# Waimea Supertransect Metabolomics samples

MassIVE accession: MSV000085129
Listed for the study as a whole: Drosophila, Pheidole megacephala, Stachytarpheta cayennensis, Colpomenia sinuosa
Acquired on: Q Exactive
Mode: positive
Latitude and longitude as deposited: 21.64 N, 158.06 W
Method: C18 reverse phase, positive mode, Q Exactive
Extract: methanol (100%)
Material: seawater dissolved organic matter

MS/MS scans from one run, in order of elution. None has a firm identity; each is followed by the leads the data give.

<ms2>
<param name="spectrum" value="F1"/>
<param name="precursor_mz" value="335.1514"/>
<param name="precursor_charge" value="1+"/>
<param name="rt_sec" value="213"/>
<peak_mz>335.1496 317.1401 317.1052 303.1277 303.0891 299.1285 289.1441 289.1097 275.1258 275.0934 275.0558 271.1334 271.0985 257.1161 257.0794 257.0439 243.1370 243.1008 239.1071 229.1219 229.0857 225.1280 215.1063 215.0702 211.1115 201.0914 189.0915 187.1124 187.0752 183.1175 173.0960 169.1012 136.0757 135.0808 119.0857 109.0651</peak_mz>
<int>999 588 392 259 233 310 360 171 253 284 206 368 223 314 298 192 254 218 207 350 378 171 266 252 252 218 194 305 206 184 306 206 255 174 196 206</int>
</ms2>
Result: Likely formula C18H22O6 ([M+H]+, ion C18H23O6+). This scan alone may not settle the call.
Assigned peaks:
109.0651: C7H9O+
119.0857: C9H11+
135.0808: C9H11O+
169.1012: C13H13+
173.0960: C12H13O+
183.1175: C14H15+
187.0752: C12H11O2+
187.1124: C13H15O+
189.0915: C12H13O2+
201.0914: C13H13O2+
211.1115: C15H15O+
215.0702: C13H11O3+
215.1063: C14H15O2+
225.1280: C16H17O+
229.0857: C14H13O3+
229.1219: C15H17O2+
239.1071: C16H15O2+ (loss of C2H8O4)
271.0985: C16H15O4+ (loss of C2H8O2)
271.1334: C17H19O3+ (loss of CH2O2 + H2O)
275.0934: C15H15O5+ (loss of C3H8O)
289.1097: C16H17O5+ (loss of C2H6O)
289.1441: C17H21O4+ (loss of CH2O2)
299.1285: C18H19O4+ (loss of 2 H2O)
317.1401: C18H21O5+ (loss of H2O)
335.1496: precursor

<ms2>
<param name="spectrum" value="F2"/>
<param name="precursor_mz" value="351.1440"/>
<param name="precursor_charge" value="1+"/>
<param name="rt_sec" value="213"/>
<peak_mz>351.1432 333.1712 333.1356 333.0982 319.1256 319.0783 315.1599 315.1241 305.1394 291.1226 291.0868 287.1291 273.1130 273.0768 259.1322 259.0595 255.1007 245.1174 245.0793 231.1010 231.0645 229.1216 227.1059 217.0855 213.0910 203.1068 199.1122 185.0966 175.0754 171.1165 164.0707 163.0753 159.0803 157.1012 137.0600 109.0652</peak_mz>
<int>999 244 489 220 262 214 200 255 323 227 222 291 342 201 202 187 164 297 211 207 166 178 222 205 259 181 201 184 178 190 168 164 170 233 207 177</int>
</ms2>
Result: Likely formula C18H22O7 ([M+H]+, ion C18H23O7+). This scan alone may not settle the call.
Assigned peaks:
109.0652: C7H9O+
137.0600: C8H9O2+
157.1012: C12H13+
159.0803: C11H11O+
163.0753: C10H11O2+
171.1165: C13H15+
175.0754: C11H11O2+
185.0966: C13H13O+
199.1122: C14H15O+
203.1068: C13H15O2+
213.0910: C14H13O2+
217.0855: C13H13O3+
245.1174: C15H17O3+
273.0768: C15H13O5+ (loss of C3H10O2)
273.1130: C16H17O4+ (loss of C2H6O3)
287.1291: C17H19O4+ (loss of CH2O2 + H2O)
291.0868: C15H15O6+ (loss of C3H8O)
291.1226: C16H19O5+ (loss of C2H4O2)
305.1394: C17H21O5+ (loss of CH2O2)
315.1241: C18H19O5+ (loss of 2 H2O)
333.1356: C18H21O6+ (loss of H2O)
351.1432: precursor

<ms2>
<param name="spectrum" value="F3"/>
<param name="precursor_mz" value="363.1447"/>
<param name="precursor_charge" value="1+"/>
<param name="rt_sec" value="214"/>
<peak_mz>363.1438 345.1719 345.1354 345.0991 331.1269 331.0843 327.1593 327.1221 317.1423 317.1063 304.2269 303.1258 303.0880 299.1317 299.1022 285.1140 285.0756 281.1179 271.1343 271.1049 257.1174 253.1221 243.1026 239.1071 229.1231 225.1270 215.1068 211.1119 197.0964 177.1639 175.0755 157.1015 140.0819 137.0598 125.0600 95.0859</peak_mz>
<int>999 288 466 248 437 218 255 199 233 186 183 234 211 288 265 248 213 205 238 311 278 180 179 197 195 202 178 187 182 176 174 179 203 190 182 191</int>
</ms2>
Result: Likely formula C19H22O7 ([M+H]+, ion C19H23O7+).
Structure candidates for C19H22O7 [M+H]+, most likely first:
Nagilactone C, CC(C)c1oc(=O)cc2c1C(O)C1OC(=O)C3(C)C(O)C4OC4C2(C)C13 (0.23)
Shinjulactone B, CC1=CC(=O)OC1C1(C)CC2OC(=O)CC3C(C)C(=O)C(O)=C1C23CO (0.04)
other (0.73)
Assigned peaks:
95.0859: C7H11+
125.0600: C7H9O2+
137.0598: C8H9O2+
157.1015: C12H13+
175.0755: C11H11O2+
197.0964: C14H13O+
211.1119: C15H15O+
215.1068: C14H15O2+
225.1270: C16H17O+
229.1231: C15H17O2+
239.1071: C16H15O2+
243.1026: C15H15O3+
253.1221: C17H17O2+
257.1174: C16H17O3+
271.1343: C17H19O3+ (loss of C2H4O4)
281.1179: C18H17O3+ (loss of CH6O4)
285.0756: C16H13O5+ (loss of C3H10O2)
285.1140: C17H17O4+ (loss of C2H6O3)
303.0880: C16H15O6+ (loss of C3H8O)
327.1221: C19H19O5+ (loss of 2 H2O)
345.1354: C19H21O6+ (loss of H2O)
363.1438: precursor

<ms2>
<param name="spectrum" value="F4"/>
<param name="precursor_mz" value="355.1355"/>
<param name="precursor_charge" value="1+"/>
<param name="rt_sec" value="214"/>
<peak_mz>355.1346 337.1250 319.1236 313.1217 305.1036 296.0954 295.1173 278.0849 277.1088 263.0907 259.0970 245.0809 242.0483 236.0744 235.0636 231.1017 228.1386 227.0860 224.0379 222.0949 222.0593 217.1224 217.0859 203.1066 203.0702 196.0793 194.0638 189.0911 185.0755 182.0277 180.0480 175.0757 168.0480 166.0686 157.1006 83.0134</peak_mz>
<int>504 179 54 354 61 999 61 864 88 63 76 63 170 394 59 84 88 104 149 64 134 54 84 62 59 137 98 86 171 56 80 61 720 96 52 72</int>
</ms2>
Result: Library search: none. Formula: undetermined. Mass differences fit H2O to 337.1250. By mass alone: 83.0134 C4H3O2+.

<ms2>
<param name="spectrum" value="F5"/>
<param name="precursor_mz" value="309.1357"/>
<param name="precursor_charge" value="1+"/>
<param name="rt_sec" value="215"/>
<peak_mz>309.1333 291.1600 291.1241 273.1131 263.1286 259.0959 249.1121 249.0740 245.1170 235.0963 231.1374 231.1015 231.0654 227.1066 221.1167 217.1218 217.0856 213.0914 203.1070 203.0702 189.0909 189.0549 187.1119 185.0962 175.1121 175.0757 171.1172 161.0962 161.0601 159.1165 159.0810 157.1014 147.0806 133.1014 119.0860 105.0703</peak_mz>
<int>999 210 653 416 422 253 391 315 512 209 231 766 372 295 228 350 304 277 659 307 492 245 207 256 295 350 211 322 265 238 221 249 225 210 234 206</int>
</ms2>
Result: Likely formula C16H20O6 ([M+H]+, ion C16H21O6+).
Assigned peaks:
105.0703: C8H9+
119.0860: C9H11+
133.1014: C10H13+
147.0806: C10H11O+
157.1014: C12H13+
159.0810: C11H11O+
159.1165: C12H15+
161.0601: C10H9O2+
161.0962: C11H13O+
171.1172: C13H15+
175.0757: C11H11O2+
175.1121: C12H15O+
185.0962: C13H13O+
187.1119: C13H15O+
189.0549: C11H9O3+
189.0909: C12H13O2+
203.0702: C12H11O3+
203.1070: C13H15O2+
213.0914: C14H13O2+ (loss of C2H8O4)
217.0856: C13H13O3+ (loss of C3H8O3)
227.1066: C15H15O2+ (loss of CH6O4)
231.0654: C13H11O4+ (loss of C3H10O2)
231.1015: C14H15O3+ (loss of C2H6O3)
235.0963: C13H15O4+ (loss of C3H6O2)
245.1170: C15H17O3+ (loss of CH2O2 + H2O)
249.1121: C14H17O4+ (loss of C2H4O2)
263.1286: C15H19O4+ (loss of CH2O2)
273.1131: C16H17O4+ (loss of 2 H2O)
291.1241: C16H19O5+ (loss of H2O)
309.1333: precursor

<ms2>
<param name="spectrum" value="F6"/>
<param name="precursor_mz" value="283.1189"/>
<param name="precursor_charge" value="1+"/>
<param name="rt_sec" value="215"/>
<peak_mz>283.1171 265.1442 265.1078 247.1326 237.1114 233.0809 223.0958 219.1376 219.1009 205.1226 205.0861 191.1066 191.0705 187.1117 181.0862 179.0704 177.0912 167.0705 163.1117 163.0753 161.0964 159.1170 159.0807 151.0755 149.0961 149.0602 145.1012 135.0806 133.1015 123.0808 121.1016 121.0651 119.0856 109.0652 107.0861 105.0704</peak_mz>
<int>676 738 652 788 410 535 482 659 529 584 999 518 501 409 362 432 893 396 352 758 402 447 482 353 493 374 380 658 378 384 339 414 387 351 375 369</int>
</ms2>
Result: Tentatively CC1CCC2C(=O)C(=O)OC3OC4(C)CCC1C32OO4 or a related isomer (C14H18O6, [M+H]+).
Structure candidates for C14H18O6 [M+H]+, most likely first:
CC1CCC2C(=O)C(=O)OC3OC4(C)CCC1C32OO4 (0.21)
other (0.79)
Assigned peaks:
105.0704: C8H9+
107.0861: C8H11+
109.0652: C7H9O+
119.0856: C9H11+
121.0651: C8H9O+
121.1016: C9H13+
123.0808: C8H11O+
133.1015: C10H13+
135.0806: C9H11O+
145.1012: C11H13+
149.0602: C9H9O2+
149.0961: C10H13O+
151.0755: C9H11O2+
159.0807: C11H11O+
159.1170: C12H15+
161.0964: C11H13O+
163.0753: C10H11O2+
163.1117: C11H15O+
167.0705: C9H11O3+
177.0912: C11H13O2+
179.0704: C10H11O3+
181.0862: C10H13O3+
187.1117: C13H15O+ (loss of CH4O5)
191.0705: C11H11O3+ (loss of C3H8O3)
191.1066: C12H15O2+ (loss of C2H4O4)
205.0861: C12H13O3+ (loss of C2H6O3)
205.1226: C13H17O2+ (loss of CH2O4)
233.0809: C13H13O4+ (loss of CH6O2)
265.1078: C14H17O5+ (loss of H2O)
283.1171: precursor

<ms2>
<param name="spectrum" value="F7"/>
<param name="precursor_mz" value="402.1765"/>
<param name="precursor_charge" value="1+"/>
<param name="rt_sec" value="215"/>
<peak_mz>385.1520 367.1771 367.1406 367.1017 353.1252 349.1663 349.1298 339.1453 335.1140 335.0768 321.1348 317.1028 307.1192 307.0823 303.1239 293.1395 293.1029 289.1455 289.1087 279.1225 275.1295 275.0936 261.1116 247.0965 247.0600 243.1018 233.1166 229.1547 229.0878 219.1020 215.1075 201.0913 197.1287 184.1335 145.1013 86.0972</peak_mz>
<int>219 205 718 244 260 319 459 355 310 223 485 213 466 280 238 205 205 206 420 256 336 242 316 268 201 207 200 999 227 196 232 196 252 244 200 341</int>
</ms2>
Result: Ion formula C18H28NO9+; adduct and structure open.
Assigned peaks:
145.1013: C11H13+
184.1335: C10H18NO2+
201.0913: C13H13O2+
215.1075: C14H15O2+
219.1020: C13H15O3+
243.1018: C15H15O3+
261.1116: C15H17O4+
275.0936: C15H15O5+
275.1295: C16H19O4+
279.1225: C15H19O5+
289.1087: C16H17O5+
289.1455: C17H21O4+
293.1029: C15H17O6+
293.1395: C16H21O5+
303.1239: C17H19O5+ (loss of CH9NO4)
307.0823: C15H15O7+ (loss of C3H13NO2)
307.1192: C16H19O6+ (loss of C2H9NO3)
317.1028: C17H17O6+ (loss of CH11NO3)
321.1348: C17H21O6+ (loss of CH7NO3)
335.1140: C17H19O7+ (loss of CH9NO2)
339.1453: C17H23O7+ (loss of CH5NO2)
349.1298: C18H21O7+ (loss of 2 H2O + NH3)
353.1252: C17H21O8+ (loss of CH7NO)
367.1406: C18H23O8+ (loss of H2O + NH3)
385.1520: C18H25O9+ (loss of NH3)

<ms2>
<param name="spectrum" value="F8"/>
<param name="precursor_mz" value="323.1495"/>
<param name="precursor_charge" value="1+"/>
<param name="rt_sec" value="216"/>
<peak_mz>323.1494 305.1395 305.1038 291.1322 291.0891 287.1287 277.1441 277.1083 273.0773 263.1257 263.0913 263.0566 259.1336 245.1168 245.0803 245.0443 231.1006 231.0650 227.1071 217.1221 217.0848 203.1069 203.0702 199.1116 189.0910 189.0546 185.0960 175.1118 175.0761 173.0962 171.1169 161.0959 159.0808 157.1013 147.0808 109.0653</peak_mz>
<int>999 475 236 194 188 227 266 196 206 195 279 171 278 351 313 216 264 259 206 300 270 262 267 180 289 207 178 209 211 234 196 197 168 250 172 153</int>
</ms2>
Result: Likely formula C17H22O6 ([M+H]+, ion C17H23O6+).
Assigned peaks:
109.0653: C7H9O+
147.0808: C10H11O+
157.1013: C12H13+
159.0808: C11H11O+
161.0959: C11H13O+
171.1169: C13H15+
173.0962: C12H13O+
175.0761: C11H11O2+
175.1118: C12H15O+
185.0960: C13H13O+
189.0546: C11H9O3+
189.0910: C12H13O2+
199.1116: C14H15O+
203.0702: C12H11O3+
203.1069: C13H15O2+
217.1221: C14H17O2+
227.1071: C15H15O2+ (loss of C2H8O4)
245.1168: C15H17O3+ (loss of C2H6O3)
259.1336: C16H19O3+ (loss of CH2O2 + H2O)
263.0913: C14H15O5+ (loss of C3H8O)
277.1083: C15H17O5+ (loss of C2H6O)
277.1441: C16H21O4+ (loss of CH2O2)
287.1287: C17H19O4+ (loss of 2 H2O)
305.1395: C17H21O5+ (loss of H2O)
323.1494: precursor

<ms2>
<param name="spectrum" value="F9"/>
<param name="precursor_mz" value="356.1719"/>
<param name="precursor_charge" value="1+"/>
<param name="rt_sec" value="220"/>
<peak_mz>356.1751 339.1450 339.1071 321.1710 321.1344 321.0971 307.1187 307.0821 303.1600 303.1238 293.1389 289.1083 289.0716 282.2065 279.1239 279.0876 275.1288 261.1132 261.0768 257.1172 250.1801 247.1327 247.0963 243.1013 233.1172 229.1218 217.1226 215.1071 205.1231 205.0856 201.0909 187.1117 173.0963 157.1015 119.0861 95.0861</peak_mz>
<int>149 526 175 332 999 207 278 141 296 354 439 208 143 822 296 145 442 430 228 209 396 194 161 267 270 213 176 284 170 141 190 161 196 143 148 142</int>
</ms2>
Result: Probably not a sample metabolite as such: calcium adduct ion, CaC13H32O8+.

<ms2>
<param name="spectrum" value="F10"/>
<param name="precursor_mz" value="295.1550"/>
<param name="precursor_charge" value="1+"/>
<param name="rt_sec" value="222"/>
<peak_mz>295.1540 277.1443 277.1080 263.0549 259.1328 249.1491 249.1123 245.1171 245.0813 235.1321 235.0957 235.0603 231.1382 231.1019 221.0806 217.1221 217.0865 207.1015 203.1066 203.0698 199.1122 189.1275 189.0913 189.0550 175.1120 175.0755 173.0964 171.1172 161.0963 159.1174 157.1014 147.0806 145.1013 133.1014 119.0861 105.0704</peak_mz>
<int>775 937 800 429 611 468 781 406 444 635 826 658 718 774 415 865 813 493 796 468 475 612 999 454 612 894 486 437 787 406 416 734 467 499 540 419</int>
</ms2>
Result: Likely formula C16H22O5 ([M+H]+, ion C16H23O5+).
Assigned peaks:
105.0704: C8H9+
119.0861: C9H11+
133.1014: C10H13+
145.1013: C11H13+
147.0806: C10H11O+
157.1014: C12H13+
159.1174: C12H15+
161.0963: C11H13O+
171.1172: C13H15+
173.0964: C12H13O+
175.0755: C11H11O2+
175.1120: C12H15O+
189.0913: C12H13O2+
189.1275: C13H17O+
199.1122: C14H15O+ (loss of C2H8O4)
203.1066: C13H15O2+ (loss of C3H8O3)
207.1015: C12H15O3+ (loss of C4H8O2)
217.0865: C13H13O3+ (loss of C3H10O2)
217.1221: C14H17O2+ (loss of C2H6O3)
221.0806: C12H13O4+ (loss of C4H10O)
231.1019: C14H15O3+ (loss of C2H8O2)
231.1382: C15H19O2+ (loss of CH2O2 + H2O)
245.1171: C15H17O3+ (loss of CH6O2)
249.1123: C14H17O4+ (loss of C2H6O)
249.1491: C15H21O3+ (loss of CH2O2)
259.1328: C16H19O3+ (loss of 2 H2O)
277.1443: C16H21O4+ (loss of H2O)
295.1540: precursor

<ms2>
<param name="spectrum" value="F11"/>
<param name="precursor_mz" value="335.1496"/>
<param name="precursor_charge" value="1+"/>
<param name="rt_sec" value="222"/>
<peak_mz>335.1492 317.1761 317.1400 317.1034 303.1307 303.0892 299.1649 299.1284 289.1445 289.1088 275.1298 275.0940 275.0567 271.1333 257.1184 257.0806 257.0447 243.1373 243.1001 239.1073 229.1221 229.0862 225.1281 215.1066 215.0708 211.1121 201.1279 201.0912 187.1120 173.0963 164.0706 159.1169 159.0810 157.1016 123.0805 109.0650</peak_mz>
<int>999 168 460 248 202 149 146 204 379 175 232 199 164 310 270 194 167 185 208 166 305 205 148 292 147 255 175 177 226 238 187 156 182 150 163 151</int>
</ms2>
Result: Likely formula C18H22O6 ([M+H]+, ion C18H23O6+).
Assigned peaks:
109.0650: C7H9O+
123.0805: C8H11O+
157.1016: C12H13+
159.0810: C11H11O+
159.1169: C12H15+
173.0963: C12H13O+
187.1120: C13H15O+
201.0912: C13H13O2+
201.1279: C14H17O+
211.1121: C15H15O+
215.0708: C13H11O3+
215.1066: C14H15O2+
225.1281: C16H17O+
229.0862: C14H13O3+
229.1221: C15H17O2+
239.1073: C16H15O2+ (loss of C2H8O4)
257.0806: C15H13O4+ (loss of C3H10O2)
257.1184: C16H17O3+ (loss of C2H6O3)
271.1333: C17H19O3+ (loss of CH2O2 + H2O)
275.0940: C15H15O5+ (loss of C3H8O)
275.1298: C16H19O4+ (loss of C2H4O2)
289.1088: C16H17O5+ (loss of C2H6O)
289.1445: C17H21O4+ (loss of CH2O2)
299.1284: C18H19O4+ (loss of 2 H2O)
317.1400: C18H21O5+ (loss of H2O)
335.1492: precursor

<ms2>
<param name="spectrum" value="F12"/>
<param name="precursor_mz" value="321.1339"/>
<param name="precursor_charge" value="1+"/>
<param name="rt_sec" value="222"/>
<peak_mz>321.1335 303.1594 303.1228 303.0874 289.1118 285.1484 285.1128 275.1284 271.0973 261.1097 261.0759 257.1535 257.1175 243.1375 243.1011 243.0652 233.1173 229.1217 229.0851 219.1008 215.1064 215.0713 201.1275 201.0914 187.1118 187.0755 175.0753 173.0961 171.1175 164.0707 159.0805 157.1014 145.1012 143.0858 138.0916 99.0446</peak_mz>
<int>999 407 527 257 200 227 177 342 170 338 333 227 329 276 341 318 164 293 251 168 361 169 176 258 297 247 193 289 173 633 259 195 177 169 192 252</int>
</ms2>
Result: Ion formula C17H21O6+; adduct and structure open.
Assigned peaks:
99.0446: C5H7O2+
143.0858: C11H11+
145.1012: C11H13+
157.1014: C12H13+
159.0805: C11H11O+
171.1175: C13H15+
173.0961: C12H13O+
175.0753: C11H11O2+
187.0755: C12H11O2+
187.1118: C13H15O+
201.0914: C13H13O2+
201.1275: C14H17O+
215.0713: C13H11O3+
215.1064: C14H15O2+
233.1173: C14H17O3+ (loss of C3H4O3)
243.0652: C14H11O4+ (loss of C3H10O2)
243.1011: C15H15O3+ (loss of C2H6O3)
243.1375: C16H19O2+ (loss of CH2O4)
257.1175: C16H17O3+ (loss of CH2O2 + H2O)
261.0759: C14H13O5+ (loss of C3H8O)
271.0973: C16H15O4+ (loss of CH6O2)
275.1284: C16H19O4+ (loss of CH2O2)
285.1128: C17H17O4+ (loss of 2 H2O)
303.1228: C17H19O5+ (loss of H2O)
321.1335: precursor

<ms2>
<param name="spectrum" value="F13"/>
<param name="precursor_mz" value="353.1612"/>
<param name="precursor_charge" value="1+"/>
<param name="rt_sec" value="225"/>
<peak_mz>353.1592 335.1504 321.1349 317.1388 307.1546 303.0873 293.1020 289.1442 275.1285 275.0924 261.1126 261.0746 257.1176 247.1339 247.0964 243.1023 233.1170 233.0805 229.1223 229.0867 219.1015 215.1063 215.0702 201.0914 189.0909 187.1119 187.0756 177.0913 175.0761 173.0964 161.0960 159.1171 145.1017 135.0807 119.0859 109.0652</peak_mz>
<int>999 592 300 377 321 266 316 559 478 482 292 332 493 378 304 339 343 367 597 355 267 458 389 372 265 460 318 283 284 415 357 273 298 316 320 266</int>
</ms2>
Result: Likely formula C18H24O7 ([M+H]+, ion C18H25O7+).
Assigned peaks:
109.0652: C7H9O+
119.0859: C9H11+
135.0807: C9H11O+
145.1017: C11H13+
159.1171: C12H15+
161.0960: C11H13O+
173.0964: C12H13O+
175.0761: C11H11O2+
177.0913: C11H13O2+
187.0756: C12H11O2+
187.1119: C13H15O+
189.0909: C12H13O2+
201.0914: C13H13O2+
215.1063: C14H15O2+
219.1015: C13H15O3+
229.1223: C15H17O2+
233.0805: C13H13O4+
233.1170: C14H17O3+
243.1023: C15H15O3+
247.0964: C14H15O4+
247.1339: C15H19O3+
257.1176: C16H17O3+ (loss of C2H8O4)
261.1126: C15H17O4+ (loss of C3H8O3)
275.0924: C15H15O5+ (loss of C3H10O2)
275.1285: C16H19O4+ (loss of C2H6O3)
289.1442: C17H21O4+ (loss of CH2O2 + H2O)
293.1020: C15H17O6+ (loss of C3H8O)
307.1546: C17H23O5+ (loss of CH2O2)
317.1388: C18H21O5+ (loss of 2 H2O)
321.1349: C17H21O6+ (loss of CH4O)
335.1504: C18H23O6+ (loss of H2O)
353.1592: precursor

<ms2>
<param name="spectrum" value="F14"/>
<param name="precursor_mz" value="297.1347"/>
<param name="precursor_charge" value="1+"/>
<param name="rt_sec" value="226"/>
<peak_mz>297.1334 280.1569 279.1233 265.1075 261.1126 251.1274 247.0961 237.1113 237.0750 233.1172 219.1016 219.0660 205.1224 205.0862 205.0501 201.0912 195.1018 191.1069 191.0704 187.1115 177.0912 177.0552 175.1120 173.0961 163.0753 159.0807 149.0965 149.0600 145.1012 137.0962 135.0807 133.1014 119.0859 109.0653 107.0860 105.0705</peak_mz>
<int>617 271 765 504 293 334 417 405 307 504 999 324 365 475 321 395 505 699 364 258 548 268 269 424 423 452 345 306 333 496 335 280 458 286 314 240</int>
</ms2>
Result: Likely formula C15H20O6 ([M+H]+, ion C15H21O6+).
Assigned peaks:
105.0705: C8H9+
107.0860: C8H11+
109.0653: C7H9O+
119.0859: C9H11+
133.1014: C10H13+
135.0807: C9H11O+
137.0962: C9H13O+
145.1012: C11H13+
149.0600: C9H9O2+
149.0965: C10H13O+
159.0807: C11H11O+
163.0753: C10H11O2+
173.0961: C12H13O+
175.1120: C12H15O+
177.0552: C10H9O3+
177.0912: C11H13O2+
187.1115: C13H15O+
191.0704: C11H11O3+
191.1069: C12H15O2+
195.1018: C11H15O3+
201.0912: C13H13O2+ (loss of C2H8O4)
205.0862: C12H13O3+ (loss of C3H8O3)
205.1224: C13H17O2+ (loss of C2H4O4)
219.0660: C12H11O4+ (loss of C3H10O2)
219.1016: C13H15O3+ (loss of C2H6O3)
233.1172: C14H17O3+ (loss of CH2O2 + H2O)
247.0961: C14H15O4+ (loss of CH6O2)
251.1274: C14H19O4+ (loss of CH2O2)
261.1126: C15H17O4+ (loss of 2 H2O)
265.1075: C14H17O5+ (loss of CH4O)
279.1233: C15H19O5+ (loss of H2O)
297.1334: precursor

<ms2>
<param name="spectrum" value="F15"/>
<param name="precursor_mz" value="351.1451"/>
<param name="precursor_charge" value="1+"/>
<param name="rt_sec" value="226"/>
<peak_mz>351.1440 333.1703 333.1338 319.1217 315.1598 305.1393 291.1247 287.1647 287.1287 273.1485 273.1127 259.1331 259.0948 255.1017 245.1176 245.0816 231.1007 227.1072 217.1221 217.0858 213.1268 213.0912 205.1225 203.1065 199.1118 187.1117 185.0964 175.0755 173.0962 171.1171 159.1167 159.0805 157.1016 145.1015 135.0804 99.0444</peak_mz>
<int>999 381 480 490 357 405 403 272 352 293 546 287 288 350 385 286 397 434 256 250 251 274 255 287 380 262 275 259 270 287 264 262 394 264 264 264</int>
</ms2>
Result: Likely formula C18H22O7 ([M+H]+, ion C18H23O7+).
Assigned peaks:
99.0444: C5H7O2+
135.0804: C9H11O+
145.1015: C11H13+
157.1016: C12H13+
159.0805: C11H11O+
159.1167: C12H15+
171.1171: C13H15+
173.0962: C12H13O+
175.0755: C11H11O2+
185.0964: C13H13O+
187.1117: C13H15O+
199.1118: C14H15O+
203.1065: C13H15O2+
205.1225: C13H17O2+
213.0912: C14H13O2+
217.0858: C13H13O3+
217.1221: C14H17O2+
227.1072: C15H15O2+
245.0816: C14H13O4+
245.1176: C15H17O3+
255.1017: C16H15O3+ (loss of C2H8O4)
259.1331: C16H19O3+ (loss of C2H4O4)
273.1127: C16H17O4+ (loss of C2H6O3)
273.1485: C17H21O3+ (loss of CH2O4)
287.1287: C17H19O4+ (loss of CH2O2 + H2O)
291.1247: C16H19O5+ (loss of C2H4O2)
305.1393: C17H21O5+ (loss of CH2O2)
333.1338: C18H21O6+ (loss of H2O)
351.1440: precursor

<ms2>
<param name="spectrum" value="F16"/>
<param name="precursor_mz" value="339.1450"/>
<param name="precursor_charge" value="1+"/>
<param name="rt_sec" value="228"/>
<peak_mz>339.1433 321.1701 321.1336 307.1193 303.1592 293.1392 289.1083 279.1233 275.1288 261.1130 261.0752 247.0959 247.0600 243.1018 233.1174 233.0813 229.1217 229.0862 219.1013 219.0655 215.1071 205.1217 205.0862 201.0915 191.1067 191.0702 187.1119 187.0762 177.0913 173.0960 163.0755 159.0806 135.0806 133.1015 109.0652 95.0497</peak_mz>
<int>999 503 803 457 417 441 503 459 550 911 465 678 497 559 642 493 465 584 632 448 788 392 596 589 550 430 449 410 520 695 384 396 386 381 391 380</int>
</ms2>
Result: Likely formula C17H22O7 ([M+H]+, ion C17H23O7+).
Assigned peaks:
95.0497: C6H7O+
109.0652: C7H9O+
133.1015: C10H13+
135.0806: C9H11O+
159.0806: C11H11O+
163.0755: C10H11O2+
173.0960: C12H13O+
177.0913: C11H13O2+
187.0762: C12H11O2+
187.1119: C13H15O+
191.0702: C11H11O3+
191.1067: C12H15O2+
201.0915: C13H13O2+
205.0862: C12H13O3+
215.1071: C14H15O2+
219.0655: C12H11O4+
219.1013: C13H15O3+
229.0862: C14H13O3+
233.0813: C13H13O4+
233.1174: C14H17O3+
243.1018: C15H15O3+ (loss of C2H8O4)
261.0752: C14H13O5+ (loss of C3H10O2)
261.1130: C15H17O4+ (loss of C2H6O3)
275.1288: C16H19O4+ (loss of CH2O2 + H2O)
279.1233: C15H19O5+ (loss of C2H4O2)
289.1083: C16H17O5+ (loss of CH6O2)
293.1392: C16H21O5+ (loss of CH2O2)
307.1193: C16H19O6+ (loss of CH4O)
321.1336: C17H21O6+ (loss of H2O)
339.1433: precursor
